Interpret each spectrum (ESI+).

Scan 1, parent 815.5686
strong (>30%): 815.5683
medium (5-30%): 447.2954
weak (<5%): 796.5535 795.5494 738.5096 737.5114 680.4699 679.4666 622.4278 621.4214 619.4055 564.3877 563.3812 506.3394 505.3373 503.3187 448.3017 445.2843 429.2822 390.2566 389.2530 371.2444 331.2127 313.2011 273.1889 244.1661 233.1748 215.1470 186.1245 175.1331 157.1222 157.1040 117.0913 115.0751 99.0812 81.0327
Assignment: Ion formula probably C46H81NaO8P+. Another ion of the same compound would help confirm this. Confidence 0.77. tR 588 s.
Assigned peaks: 815.5683 C46H81NaO8P+ (precursor); 737.5114 C40H75NaO8P+ (loss of C6H6); 619.4055 C34H61NaO6P+ (loss of C12H20O2); 505.3373 C28H51NaO4P+; 503.3187 C26H48O7P+; 273.1889 C18H25O2+; 233.1748 C12H25O4+; 175.1331 C9H19O3+; 157.1222 C9H17O2+; 117.0913 C6H13O2+; 115.0751 C6H11O2+; 99.0812 C6H11O+

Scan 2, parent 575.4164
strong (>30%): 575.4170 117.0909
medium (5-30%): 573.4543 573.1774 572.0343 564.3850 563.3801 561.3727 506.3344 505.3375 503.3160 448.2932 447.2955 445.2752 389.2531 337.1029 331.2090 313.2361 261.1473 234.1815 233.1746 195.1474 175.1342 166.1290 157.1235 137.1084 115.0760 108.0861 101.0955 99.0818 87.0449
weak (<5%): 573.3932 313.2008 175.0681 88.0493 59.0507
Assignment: Fragments with one fitting formula: 137.1084 C8H13N2+, 87.0449 C4H7O2+, 59.0507 C3H7O+. tR 613 s.

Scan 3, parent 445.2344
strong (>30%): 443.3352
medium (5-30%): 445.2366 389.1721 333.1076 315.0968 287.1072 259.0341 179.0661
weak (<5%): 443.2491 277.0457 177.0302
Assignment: Ion formula probably C20H39NaO7P+. Much of the strong signal is not assigned to this ion. tR 603 s.

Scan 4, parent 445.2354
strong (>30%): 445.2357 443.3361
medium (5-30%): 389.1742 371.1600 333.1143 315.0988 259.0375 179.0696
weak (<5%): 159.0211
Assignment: Ion formula probably C20H39NaO7P+. tR 572 s.

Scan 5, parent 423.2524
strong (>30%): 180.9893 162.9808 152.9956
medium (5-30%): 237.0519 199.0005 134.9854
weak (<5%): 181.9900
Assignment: C20H40O7P+; most likely C20H39O7P as [M+H]+. No structure assigned. A better scan would help confirm this. Confidence 0.85. tR 628 s.
Structure candidates for C20H39O7P [M+H]+, most likely first: dibutyl 2-dibutoxyphosphorylbutanedioate, CCCCOC(=O)CC(C(=O)OCCCC)P(=O)(OCCCC)OCCCC, p=30%; (1,4-dioctoxy-1,4-dioxobutan-2-yl)phosphonic acid, CCCCCCCCOC(=O)CC(C(=O)OCCCCCCCC)P(=O)(O)O, p=11%; none of these, p=59%
Assigned peaks: 237.0519 C8H14O6P+ (loss of C12H26O); 199.0005 C4H8O7P+; 180.9893 C4H6O6P+; 162.9808 C4H4O5P+; 152.9956 C3H6O5P+; 134.9854 C3H4O4P+

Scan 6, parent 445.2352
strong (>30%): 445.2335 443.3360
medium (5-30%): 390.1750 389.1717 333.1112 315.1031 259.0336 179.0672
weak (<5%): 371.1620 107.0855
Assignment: Ion formula probably C20H39NaO7P+. Much of the strong signal is not assigned to this ion. tR 606 s.

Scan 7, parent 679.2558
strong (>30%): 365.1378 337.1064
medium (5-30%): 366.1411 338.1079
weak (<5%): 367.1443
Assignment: Candidate ion formulas, none certain: C40H39O10+ 0.15. tR 590 s.

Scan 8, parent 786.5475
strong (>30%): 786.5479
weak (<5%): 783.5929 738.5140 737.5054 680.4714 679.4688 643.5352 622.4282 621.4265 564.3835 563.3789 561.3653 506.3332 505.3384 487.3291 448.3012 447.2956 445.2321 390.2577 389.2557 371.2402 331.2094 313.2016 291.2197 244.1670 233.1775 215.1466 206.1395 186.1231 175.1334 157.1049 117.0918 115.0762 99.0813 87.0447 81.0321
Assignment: Ion formula probably C44H78NNaO7P+. Another ion of the same compound would help confirm this. Confidence 0.76. tR 575 s.
Assigned peaks: 786.5479 C44H78NNaO7P+ (precursor); 738.5140 C43H74NNaO5P+ (loss of CH4O2); 506.3332 C27H50NNaO4P+; 244.1670 C14H23NNaO+; 233.1775 C12H25O4+; 206.1395 C9H20NO4+; 175.1334 C9H19O3+; 117.0918 C6H13O2+; 115.0762 C6H11O2+; 99.0813 C6H11O+; 87.0447 C4H7O2+

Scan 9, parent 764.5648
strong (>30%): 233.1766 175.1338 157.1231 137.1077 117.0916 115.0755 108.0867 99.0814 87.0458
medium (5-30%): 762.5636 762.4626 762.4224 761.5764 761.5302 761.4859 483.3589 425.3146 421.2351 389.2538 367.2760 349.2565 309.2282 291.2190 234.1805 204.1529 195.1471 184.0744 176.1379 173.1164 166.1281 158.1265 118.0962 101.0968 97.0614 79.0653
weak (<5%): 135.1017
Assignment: Tentatively the lipid PC O-36:6 (C44H78NO7P, [M+H]+). A better scan would help confirm this. Confidence 0.66. tR 576 s.
Assigned peaks: 483.3589 C28H52O4P+; 421.2351 C20H38O7P+; 233.1766 C12H25O4+; 175.1338 C9H19O3+; 173.1164 C9H17O3+; 157.1231 C9H17O2+; 135.1017 C6H15O3+; 117.0916 C6H13O2+; 115.0755 C6H11O2+; 101.0968 C6H13O+; 99.0814 C6H11O+; 87.0458 C4H7O2+

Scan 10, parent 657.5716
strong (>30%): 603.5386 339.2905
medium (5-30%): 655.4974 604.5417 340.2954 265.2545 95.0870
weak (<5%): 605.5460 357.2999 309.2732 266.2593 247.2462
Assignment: Ion formula probably C39H77O7+. tR 583 s.
Assigned peaks: 603.5386 C39H71O4+ (loss of 3 H2O); 339.2905 C21H39O3+; 265.2545 C18H33O+; 95.0870 C7H11+

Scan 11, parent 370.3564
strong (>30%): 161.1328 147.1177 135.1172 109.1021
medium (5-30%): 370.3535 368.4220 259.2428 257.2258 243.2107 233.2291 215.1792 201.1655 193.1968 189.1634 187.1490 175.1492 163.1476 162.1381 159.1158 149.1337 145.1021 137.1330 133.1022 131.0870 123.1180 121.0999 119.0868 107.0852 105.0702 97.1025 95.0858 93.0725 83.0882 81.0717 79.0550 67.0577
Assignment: Ion formula probably C27H45+. The selected precursor is its M+1 isotope peak. Confidence 0.72. tR 629 s.

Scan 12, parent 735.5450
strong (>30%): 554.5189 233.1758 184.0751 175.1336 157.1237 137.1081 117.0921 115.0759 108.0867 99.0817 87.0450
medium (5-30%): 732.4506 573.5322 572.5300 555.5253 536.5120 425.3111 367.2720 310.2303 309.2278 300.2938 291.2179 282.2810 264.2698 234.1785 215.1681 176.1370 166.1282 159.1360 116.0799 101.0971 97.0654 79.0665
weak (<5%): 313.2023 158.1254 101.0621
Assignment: Ion formula probably C42H76N2O6P+. A better scan would help confirm this. Confidence 0.79. tR 567 s.
Assigned peaks: 282.2810 C18H36NO+; 264.2698 C18H34N+; 175.1336 C9H19O3+; 157.1237 C9H17O2+; 117.0921 C6H13O2+; 115.0759 C6H11O2+; 101.0971 C6H13O+; 99.0817 C6H11O+; 97.0654 C6H9O+; 87.0450 C4H7O2+

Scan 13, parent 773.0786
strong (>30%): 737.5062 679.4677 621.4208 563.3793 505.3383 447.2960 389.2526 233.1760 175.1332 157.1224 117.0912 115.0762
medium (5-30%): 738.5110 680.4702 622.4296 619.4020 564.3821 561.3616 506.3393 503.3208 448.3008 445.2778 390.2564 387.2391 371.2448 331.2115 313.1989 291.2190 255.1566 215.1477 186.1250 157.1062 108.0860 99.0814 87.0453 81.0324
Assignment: Fragments with one fitting formula: 87.0453 C4H7O2+. tR 578 s.

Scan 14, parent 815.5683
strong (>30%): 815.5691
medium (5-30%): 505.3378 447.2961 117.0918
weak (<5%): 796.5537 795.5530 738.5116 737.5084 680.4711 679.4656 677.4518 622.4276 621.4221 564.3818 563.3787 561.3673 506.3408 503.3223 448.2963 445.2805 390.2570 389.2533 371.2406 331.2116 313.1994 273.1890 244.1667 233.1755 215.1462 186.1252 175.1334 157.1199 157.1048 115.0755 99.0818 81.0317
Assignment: Ion formula probably C46H81NaO8P+. Another ion of the same compound would help confirm this. Confidence 0.80. tR 589 s.
Assigned peaks: 737.5084 C40H75NaO8P+ (loss of C6H6); 621.4221 C34H63NaO6P+ (loss of C12H18O2); 505.3378 C28H51NaO4P+; 503.3223 C28H49NaO4P+; 273.1890 C18H25O2+; 233.1755 C12H25O4+; 215.1462 C15H19O+; 175.1334 C9H19O3+; 117.0918 C6H13O2+; 115.0755 C6H11O2+; 99.0818 C6H11O+; 81.0317 C3H6NaO+

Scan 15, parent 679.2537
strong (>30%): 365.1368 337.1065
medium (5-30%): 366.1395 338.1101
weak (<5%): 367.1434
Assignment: Candidate ion formulas, none certain: C40H39O10+ 0.12. tR 622 s.

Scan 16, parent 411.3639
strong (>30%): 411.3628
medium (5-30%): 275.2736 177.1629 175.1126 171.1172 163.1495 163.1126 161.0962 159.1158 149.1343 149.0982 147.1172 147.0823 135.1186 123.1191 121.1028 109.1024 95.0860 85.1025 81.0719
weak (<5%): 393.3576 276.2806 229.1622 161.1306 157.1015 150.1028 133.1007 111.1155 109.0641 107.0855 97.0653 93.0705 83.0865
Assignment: C29H47O+; most likely C29H46O as [M+H]+. No structure assigned. A better scan would help confirm this. Confidence 0.76. tR 634 s.
Structure candidates for C29H46O [M+H]+, most likely first: Stigmasta-4,6-dien-3-one, CCC(CCC(C)C1CCC2C3C=CC4=CC(=O)CCC4(C)C3CCC12C)C(C)C, p=35%; Stigmasta-3,5-dien-7-one, CCC(CCC(C)C1CCC2C3C(=O)C=C4C=CCCC4(C)C3CCC12C)C(C)C, p=6%; none of these, p=59%
Assigned peaks: 411.3628 C29H47O+ (precursor); 275.2736 C20H35+ (loss of C9H12O); 229.1622 C16H21O+ (loss of C13H26); 177.1629 C13H21+; 175.1126 C12H15O+; 171.1172 C13H15+; 163.1495 C12H19+; 163.1126 C11H15O+; 161.0962 C11H13O+; 159.1158 C12H15+; 157.1015 C12H13+; 149.1343 C11H17+; 149.0982 C10H13O+; 147.1172 C11H15+; 147.0823 C10H11O+; 135.1186 C10H15+; 133.1007 C10H13+; 123.1191 C9H15+; 121.1028 C9H13+; 111.1155 C8H15+; 109.1024 C8H13+; 109.0641 C7H9O+; 107.0855 C8H11+; 97.0653 C6H9O+; 95.0860 C7H11+; 93.0705 C7H9+; 85.1025 C6H13+; 83.0865 C6H11+; 81.0719 C6H9+

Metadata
Organism or sample type: Homo sapiens
MS platform: maXis
Preparation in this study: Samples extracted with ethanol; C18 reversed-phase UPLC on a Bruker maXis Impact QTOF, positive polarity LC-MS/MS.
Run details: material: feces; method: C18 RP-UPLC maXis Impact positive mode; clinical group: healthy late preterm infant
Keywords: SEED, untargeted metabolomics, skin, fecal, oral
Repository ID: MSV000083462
